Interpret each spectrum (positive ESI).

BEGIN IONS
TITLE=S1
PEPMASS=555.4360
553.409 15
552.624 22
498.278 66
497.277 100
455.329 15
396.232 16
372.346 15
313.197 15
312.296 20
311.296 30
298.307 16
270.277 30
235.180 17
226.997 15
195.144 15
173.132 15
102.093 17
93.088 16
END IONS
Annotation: Fragments with one fitting formula: 173.132 C13H17+. RT 590 s.

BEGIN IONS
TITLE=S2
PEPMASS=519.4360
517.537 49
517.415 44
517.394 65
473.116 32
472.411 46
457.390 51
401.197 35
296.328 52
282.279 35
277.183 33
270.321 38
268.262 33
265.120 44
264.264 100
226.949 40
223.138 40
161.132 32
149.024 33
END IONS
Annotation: Fragments with one fitting formula: 161.132 C12H17+. RT 689 s.

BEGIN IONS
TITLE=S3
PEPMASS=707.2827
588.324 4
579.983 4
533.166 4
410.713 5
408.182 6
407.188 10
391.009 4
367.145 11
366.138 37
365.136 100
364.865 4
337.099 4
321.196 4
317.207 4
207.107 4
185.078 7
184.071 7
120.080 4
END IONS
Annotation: Tentatively Di(propylene glycol) dibenzoate, CC(COCC(C)OC(=O)c1ccccc1)OC(=O)c1ccccc1 or a related isomer (C20H22O5, [2M+Na]+). Another ion of the same compound would help confirm this. Confidence 0.52. RT 400 s.
Peak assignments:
- 185.078 C7H14NaO4+

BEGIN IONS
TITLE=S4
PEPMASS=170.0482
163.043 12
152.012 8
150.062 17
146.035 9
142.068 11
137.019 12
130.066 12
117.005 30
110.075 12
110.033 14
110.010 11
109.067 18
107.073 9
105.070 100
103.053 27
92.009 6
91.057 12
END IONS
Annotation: Fragments with one fitting formula: 105.070 C8H9+. RT 261 s.

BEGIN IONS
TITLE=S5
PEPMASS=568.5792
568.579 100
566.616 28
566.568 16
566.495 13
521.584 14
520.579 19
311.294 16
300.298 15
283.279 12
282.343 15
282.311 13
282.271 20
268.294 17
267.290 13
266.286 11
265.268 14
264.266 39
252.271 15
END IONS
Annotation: Precursor loses CH4S to 520.579. RT 770 s.

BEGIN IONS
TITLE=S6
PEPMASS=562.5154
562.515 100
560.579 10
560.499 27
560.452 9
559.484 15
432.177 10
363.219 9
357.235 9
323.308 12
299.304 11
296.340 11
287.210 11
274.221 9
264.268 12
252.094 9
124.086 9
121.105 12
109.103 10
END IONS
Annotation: Tentative composition C36H68NO3+. RT 705 s.

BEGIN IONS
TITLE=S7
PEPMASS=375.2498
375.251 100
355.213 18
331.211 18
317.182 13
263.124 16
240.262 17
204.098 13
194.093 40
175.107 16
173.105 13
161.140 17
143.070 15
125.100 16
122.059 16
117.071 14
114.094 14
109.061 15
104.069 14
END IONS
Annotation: Fragments with one fitting formula: 161.140 C6H17N4O+, 143.070 C7H11O3+. RT 429 s.

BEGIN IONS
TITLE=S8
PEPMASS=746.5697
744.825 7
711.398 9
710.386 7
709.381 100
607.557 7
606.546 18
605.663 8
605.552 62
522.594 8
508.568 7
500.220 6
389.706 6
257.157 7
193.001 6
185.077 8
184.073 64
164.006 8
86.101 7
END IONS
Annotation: Tentative composition C41H81NO8P+. Confidence 0.58. RT 788 s.
Peak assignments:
- 606.546 C38H72NO4+
- 605.552 C39H73O4+
- 522.594 C36H76N+
- 184.073 C5H15NO4P+

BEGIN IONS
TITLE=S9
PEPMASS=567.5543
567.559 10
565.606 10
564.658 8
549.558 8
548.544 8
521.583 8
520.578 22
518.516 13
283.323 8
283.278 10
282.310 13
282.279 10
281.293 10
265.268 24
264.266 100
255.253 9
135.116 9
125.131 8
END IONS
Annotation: Candidate ion formulas, none certain: C39H71N2+ (31% of fragment height). Fragments with one fitting formula: 125.131 C9H17+. RT 767 s.

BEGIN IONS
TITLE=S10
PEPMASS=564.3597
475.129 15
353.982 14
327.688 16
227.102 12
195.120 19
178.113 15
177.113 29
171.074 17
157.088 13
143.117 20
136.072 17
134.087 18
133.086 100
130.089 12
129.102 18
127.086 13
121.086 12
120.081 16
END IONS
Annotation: Fragments with one fitting formula: 133.086 C6H13O3+, 121.086 C5H13O3+, 120.081 C8H10N+. RT 230 s.

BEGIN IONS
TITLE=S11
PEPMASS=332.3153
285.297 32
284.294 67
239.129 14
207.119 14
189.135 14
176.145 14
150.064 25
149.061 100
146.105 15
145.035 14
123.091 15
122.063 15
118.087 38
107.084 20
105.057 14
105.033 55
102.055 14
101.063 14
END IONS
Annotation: Tentative composition C19H42NO3+. A better scan would help confirm this. Some main peaks are unassigned, so the spectrum may be mixed. RT 373 s.

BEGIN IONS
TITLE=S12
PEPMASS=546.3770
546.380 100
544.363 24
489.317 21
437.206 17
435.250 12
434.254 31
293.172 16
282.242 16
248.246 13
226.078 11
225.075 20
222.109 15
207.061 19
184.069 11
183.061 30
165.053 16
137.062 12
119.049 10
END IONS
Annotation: No annotation. RT 538 s.

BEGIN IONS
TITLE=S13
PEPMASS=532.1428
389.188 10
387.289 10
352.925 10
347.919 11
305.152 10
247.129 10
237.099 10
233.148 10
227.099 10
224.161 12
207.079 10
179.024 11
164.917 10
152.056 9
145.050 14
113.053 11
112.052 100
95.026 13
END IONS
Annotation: Tentative composition C19H27N5O11P+. Confidence 0.58. RT 180 s.
Peak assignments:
- 233.148 C10H21N2O4+
- 152.056 C5H6N5O+
Chance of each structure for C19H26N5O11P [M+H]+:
- Cc1cn(C2CC(OP(=O)(O)OCC3OC(n4ccc(N)nc4=O)CC3O)C(CO)O2)c(=O)[nH]c1=O 0.44
- Cc1cn(C2CC(O)C(COP(=O)(O)OC3CC(n4ccc(N)nc4=O)OC3CO)O2)c(=O)[nH]c1=O 0.04
- not listed 0.52

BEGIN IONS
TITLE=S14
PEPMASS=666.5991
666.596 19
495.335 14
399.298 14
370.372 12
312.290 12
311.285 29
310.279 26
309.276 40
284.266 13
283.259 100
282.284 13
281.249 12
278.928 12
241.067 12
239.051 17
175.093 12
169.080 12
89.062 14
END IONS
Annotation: C41H80NO5+; most likely C41H76O5 as [M+NH4]+. No structure assigned. Some main peaks are unassigned, so the spectrum may be mixed. RT 662 s.

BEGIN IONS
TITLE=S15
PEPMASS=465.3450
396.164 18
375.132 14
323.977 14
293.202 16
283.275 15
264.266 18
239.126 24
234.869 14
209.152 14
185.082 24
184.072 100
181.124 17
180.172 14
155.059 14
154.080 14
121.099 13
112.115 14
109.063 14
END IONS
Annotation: Unassigned. RT 331 s.

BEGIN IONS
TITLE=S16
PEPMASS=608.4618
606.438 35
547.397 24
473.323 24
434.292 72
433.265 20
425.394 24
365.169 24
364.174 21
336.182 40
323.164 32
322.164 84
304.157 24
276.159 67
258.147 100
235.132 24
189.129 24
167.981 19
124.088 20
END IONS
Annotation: Tentative composition C32H67NO7P+. RT 562 s.

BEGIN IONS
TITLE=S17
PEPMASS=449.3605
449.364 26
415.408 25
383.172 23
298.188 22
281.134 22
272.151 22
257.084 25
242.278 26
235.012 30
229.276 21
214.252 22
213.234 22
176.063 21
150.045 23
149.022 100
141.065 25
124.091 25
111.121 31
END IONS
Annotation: Tentative composition C28H49O4+. Some main peaks are unassigned, so the spectrum may be mixed. RT 608 s.

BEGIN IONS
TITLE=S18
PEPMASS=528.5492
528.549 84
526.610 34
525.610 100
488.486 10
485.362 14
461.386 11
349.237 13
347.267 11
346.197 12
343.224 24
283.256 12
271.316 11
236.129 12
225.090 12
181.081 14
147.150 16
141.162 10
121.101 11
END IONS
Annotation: Fragments with one fitting formula: 147.150 C7H19N2O+, 121.101 C9H13+. RT 774 s.

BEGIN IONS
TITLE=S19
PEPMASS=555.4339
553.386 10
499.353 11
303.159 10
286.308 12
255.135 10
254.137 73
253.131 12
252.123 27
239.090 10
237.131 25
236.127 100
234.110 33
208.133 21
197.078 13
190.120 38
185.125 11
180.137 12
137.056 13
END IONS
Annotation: Tentative composition C31H59N2O6+. Another ion of the same compound would help confirm this. Confidence 0.54. RT 553 s.
Peak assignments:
- 303.159 C18H23O4+
- 286.308 C18H40NO+
- 255.135 C17H19O2+
- 254.137 C13H20NO4+
- 253.131 C16H17N2O+
- 252.123 C13H18NO4+
- 239.090 C12H15O5+
- 236.127 C13H18NO3+
- 234.110 C13H16NO3+
- 208.133 C12H18NO2+
- 180.137 C11H18NO+
- 137.056 C3H9N2O4+

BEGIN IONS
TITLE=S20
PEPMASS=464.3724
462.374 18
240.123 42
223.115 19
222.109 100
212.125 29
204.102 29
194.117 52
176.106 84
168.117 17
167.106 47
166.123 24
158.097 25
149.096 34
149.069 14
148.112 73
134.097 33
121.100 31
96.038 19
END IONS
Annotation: Composition C28H50NO4+; not identified further. Class: Fatty Acyls. Confidence 0.93. RT 562 s.
Peak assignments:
- 240.123 C12H18NO4+
- 204.102 C12H14NO2+
- 194.117 C11H16NO2+
- 176.106 C11H14NO+
- 167.106 C10H15O2+
- 166.123 C10H16NO+
- 149.096 C10H13O+
- 148.112 C10H14N+
- 134.097 C9H12N+
- 121.100 C9H13+

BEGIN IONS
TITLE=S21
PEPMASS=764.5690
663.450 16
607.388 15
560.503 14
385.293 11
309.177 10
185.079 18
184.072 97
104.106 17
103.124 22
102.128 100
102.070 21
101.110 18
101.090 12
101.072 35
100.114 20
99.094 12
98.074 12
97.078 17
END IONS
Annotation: Fragments with one fitting formula: 104.106 C5H14NO+, 102.128 C6H16N+. RT 683 s.

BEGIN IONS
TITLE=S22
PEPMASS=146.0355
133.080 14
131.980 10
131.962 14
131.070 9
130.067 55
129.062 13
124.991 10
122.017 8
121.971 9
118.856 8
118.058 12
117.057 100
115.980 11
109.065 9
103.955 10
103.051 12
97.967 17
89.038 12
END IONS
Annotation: Fragments with one fitting formula: 89.038 C7H5+. RT 241 s.

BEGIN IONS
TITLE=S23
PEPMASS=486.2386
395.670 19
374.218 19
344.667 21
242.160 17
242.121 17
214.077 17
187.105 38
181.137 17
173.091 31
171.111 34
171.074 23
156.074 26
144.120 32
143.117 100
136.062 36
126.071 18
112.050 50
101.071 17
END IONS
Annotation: Fragments with one fitting formula: 173.091 C7H13N2O3+, 101.071 C4H9N2O+. RT 191 s.

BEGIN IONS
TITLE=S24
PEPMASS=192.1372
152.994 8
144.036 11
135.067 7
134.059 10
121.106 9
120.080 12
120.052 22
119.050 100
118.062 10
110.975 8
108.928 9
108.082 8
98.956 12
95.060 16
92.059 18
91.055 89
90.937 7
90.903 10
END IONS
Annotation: Composition C12H18NO+; not identified further. A better scan would help confirm this. RT 295 s.

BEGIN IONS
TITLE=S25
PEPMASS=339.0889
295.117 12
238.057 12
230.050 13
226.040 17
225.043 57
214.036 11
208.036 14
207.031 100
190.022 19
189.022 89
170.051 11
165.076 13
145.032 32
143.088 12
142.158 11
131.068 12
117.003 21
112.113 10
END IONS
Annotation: Not annotated. RT 261 s.

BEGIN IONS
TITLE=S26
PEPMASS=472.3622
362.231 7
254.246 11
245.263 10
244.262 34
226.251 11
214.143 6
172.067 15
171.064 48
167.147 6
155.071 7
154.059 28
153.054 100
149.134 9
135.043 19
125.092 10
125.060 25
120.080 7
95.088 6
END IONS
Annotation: Fragments with one fitting formula: 125.060 C7H9O2+, 120.080 C8H10N+. RT 539 s.

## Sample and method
Source: Homo sapiens
MS platform: maXis
Clinical group: cystic fibrosis
Material: cystic fibrosis sputum
Dose: pH 7
Treatment: culture in medium at set pH
Title: WinCF pH Experiment Dec 2015
Accession: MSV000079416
